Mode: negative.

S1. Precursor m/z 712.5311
60.9478 = 62
72.9871 = 26
78.9580 = 103
112.0577 = 27
140.0114 = 52
196.0378 = 57
265.2177 = 217 = C17H29O2-
267.2335 = 459 = C17H31O2-
279.2334 = 1000 = C18H31O2-
281.2492 = 30
346.1499 = 30
450.3020 = 42 = C22H45NO6P-
473.0483 = 29
711.0288 = 76
Assignment: Tentatively the lipid PE 35:1 (C40H78NO8P, [M-H-H2O]-). This ion alone may not settle the call. It comes off at 665 s.

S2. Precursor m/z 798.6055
60.9432 = 51
78.9581 = 155
168.0425 = 122
224.0699 = 52 = C7H15NO5P-
255.2330 = 33
279.2335 = 1000 = C18H31O2-
281.2491 = 229 = C18H33O2-
283.2647 = 75 = C18H35O2-
307.2653 = 159 = C20H35O2-
309.2809 = 91 = C20H37O2-
311.2960 = 384 = C20H39O2-
349.2769 = 23
701.3623 = 32
798.6093 = 33 = C45H85NO8P- (precursor)
Assignment: Likely formula C45H86NO8P ([M-H]-, ion C45H85NO8P-). This scan alone may not settle the call. It comes off at 692 s.
Ranked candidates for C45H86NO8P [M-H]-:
- CCCCCCC=CCCCCCCCCCCCC(=O)OC(COC(=O)CCCCCCCCCC=CCCCCCC)COP(=O)(O)OCCN(C)C 0.06
- Pe-nme2(20:1(11Z)/18:1(11Z)), CCCCCCC=CCCCCCCCCCC(=O)OC(COC(=O)CCCCCCCCCC=CCCCCCCCC)COP(=O)(O)OCCN(C)C 0.04
- none of these 0.90

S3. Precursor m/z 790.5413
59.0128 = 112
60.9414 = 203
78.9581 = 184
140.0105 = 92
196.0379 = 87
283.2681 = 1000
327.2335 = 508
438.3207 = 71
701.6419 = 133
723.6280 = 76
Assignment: Tentative composition C45H77NO8P-. This scan alone may not settle the call. Much of the strong signal is not assigned to this ion. It comes off at 657 s.

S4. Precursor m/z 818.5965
60.9410 = 136
78.9577 = 115
255.2335 = 1000 = C16H31O2-
255.2604 = 108
267.2335 = 382 = C17H31O2-
269.2493 = 459 = C17H33O2-
281.2491 = 994 = C18H33O2-
283.2643 = 155
295.2648 = 599 = C19H35O2-
303.2334 = 67 = C20H31O2-
309.2806 = 98 = C20H37O2-
329.2475 = 96
701.7275 = 71
758.5717 = 234 = C42H81NO8P- loss of C2H4O2
Assignment: Tentatively the lipid PC 35:1 (C43H84NO8P, [M+HCOO]-). It comes off at 672 s.

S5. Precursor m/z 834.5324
60.9453 = 91
61.9873 = 88
78.9580 = 269
152.9951 = 372
255.2331 = 172 = C16H31O2-
281.2491 = 379 = C18H33O2-
282.2519 = 365
283.2646 = 1000 = C18H35O2-
284.2678 = 146
301.7039 = 160
311.2959 = 140 = C20H39O2-
327.2336 = 47 = C22H31O2-
419.2584 = 128 = C21H40O6P-
703.9438 = 80
Assignment: Likely formula C46H78NO10P ([M-H]-, ion C46H77NO10P-). Likely class: Glycerophospholipids. This scan alone may not settle the call. The spectrum may be mixed. It comes off at 691 s.

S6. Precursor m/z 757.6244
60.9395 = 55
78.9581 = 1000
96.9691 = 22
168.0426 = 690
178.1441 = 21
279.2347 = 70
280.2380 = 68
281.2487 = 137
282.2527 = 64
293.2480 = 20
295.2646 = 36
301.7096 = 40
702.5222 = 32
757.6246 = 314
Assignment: Tentative composition C43H86N2O6P-. This ion alone may not settle the call. It comes off at 689 s.

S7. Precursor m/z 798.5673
60.9425 = 65
78.9582 = 50
140.0111 = 79
196.0371 = 31
265.1188 = 33
269.2494 = 470 = C17H33O2-
281.2493 = 95 = C18H33O2-
283.2648 = 76 = C18H35O2-
321.2434 = 42
335.2607 = 132 = C21H35O3-
349.2752 = 1000 = C22H37O3-
459.8847 = 35
465.7830 = 37
701.5518 = 42 = C40H78O7P- loss of C4H3NO2
Assignment: Tentative composition C44H81NO9P-. It comes off at 672 s.

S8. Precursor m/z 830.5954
60.9418 = 106
78.9581 = 124
152.9957 = 41 = C3H6O5P-
168.0428 = 93
195.0479 = 35
233.9572 = 36
256.1166 = 39
279.2336 = 652 = C18H31O2-
281.2489 = 1000 = C18H33O2-
283.2646 = 253 = C18H35O2-
307.2641 = 53
594.2278 = 42
701.6518 = 65
Assignment: Tentative composition C45H85NO10P-. It comes off at 679 s.

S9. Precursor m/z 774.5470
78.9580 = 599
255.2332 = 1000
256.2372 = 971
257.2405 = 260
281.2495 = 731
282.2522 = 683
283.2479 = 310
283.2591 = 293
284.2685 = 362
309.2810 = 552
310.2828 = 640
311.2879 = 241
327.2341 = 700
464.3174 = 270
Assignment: Likely formula C45H78NO7P ([M-H]-, ion C45H77NO7P-). It comes off at 680 s.

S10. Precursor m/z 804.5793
60.9397 = 31
60.9431 = 84
78.9581 = 97
142.8720 = 30
168.0423 = 90
255.2331 = 415
269.2518 = 51
272.7278 = 30
281.2494 = 1000 = C18H33O2-
361.3682 = 37
432.2795 = 35
643.9828 = 37
701.2069 = 44
744.5916 = 51
Assignment: Tentative composition C43H83NO10P-. This ion alone may not settle the call. It comes off at 681 s.

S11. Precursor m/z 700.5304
60.9412 = 41
60.9447 = 44
78.9582 = 61
140.0116 = 33
196.0374 = 35
253.2176 = 1000 = C16H29O2-
255.2328 = 60
267.2342 = 118 = C17H31O2-
281.2494 = 269 = C18H33O2-
301.7052 = 74
446.3044 = 26
459.6727 = 22
464.3175 = 48 = C23H47NO6P-
501.9063 = 24
Assignment: Likely formula C39H76NO7P ([M-H]-, ion C39H75NO7P-). It comes off at 686 s.

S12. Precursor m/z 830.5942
60.9428 = 79
78.9580 = 118
106.8642 = 42
168.0429 = 65 = C4H11NO4P-
279.2334 = 656 = C18H31O2-
281.2490 = 1000 = C18H33O2-
283.2648 = 249 = C18H35O2-
307.2657 = 98 = C20H35O2-
377.1166 = 50 = C19H22O6P-
704.1697 = 46
704.2930 = 89
Assignment: Tentative composition C45H85NO10P-. Likely class: Glycerophospholipids. It comes off at 667 s.

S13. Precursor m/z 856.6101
60.9472 = 299
78.9582 = 124
115.9505 = 123
152.9959 = 154 = C3H6O5P-
202.9291 = 126
277.2173 = 688
279.2338 = 292 = C18H31O2-
281.2491 = 178 = C18H33O2-
283.2658 = 522 = C18H35O2-
305.2496 = 1000 = C20H33O2-
311.2961 = 285 = C20H39O2-
368.9776 = 102
710.2852 = 208
710.4272 = 197
Assignment: Likely formula C46H86NO8P ([M+HCOO]-, ion C47H87NO10P-). Likely class: Glycerophospholipids. This scan alone may not settle the call. It comes off at 666 s.

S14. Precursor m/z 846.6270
60.0613 = 99
60.9438 = 194
61.9875 = 80
78.9580 = 214
168.0434 = 118 = C4H11NO4P-
202.8319 = 74
269.2489 = 938 = C17H33O2-
281.2491 = 966 = C18H33O2-
297.2816 = 336 = C19H37O2-
309.2798 = 1000
309.3100 = 90
440.5378 = 83
701.8223 = 105
706.6869 = 81
Assignment: Likely formula C45H88NO8P ([M+HCOO]-, ion C46H89NO10P-). Likely class: Glycerophospholipids. This scan alone may not settle the call. It comes off at 695 s.

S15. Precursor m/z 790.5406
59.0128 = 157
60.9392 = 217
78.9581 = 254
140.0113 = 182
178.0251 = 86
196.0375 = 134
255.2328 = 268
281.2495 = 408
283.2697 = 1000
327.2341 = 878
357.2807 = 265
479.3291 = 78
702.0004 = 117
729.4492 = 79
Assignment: Tentative composition C45H77NO8P-. This scan alone may not settle the call. It comes off at 680 s.

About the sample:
Organism: Danio rerio
Acquired on: Thermo Q Exactive HF-X Orbitrap
Study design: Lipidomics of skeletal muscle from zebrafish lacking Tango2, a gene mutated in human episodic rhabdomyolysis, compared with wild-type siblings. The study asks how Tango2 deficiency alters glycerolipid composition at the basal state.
Genotype: wild type
Material: muscle
Time: 4 weeks
Method: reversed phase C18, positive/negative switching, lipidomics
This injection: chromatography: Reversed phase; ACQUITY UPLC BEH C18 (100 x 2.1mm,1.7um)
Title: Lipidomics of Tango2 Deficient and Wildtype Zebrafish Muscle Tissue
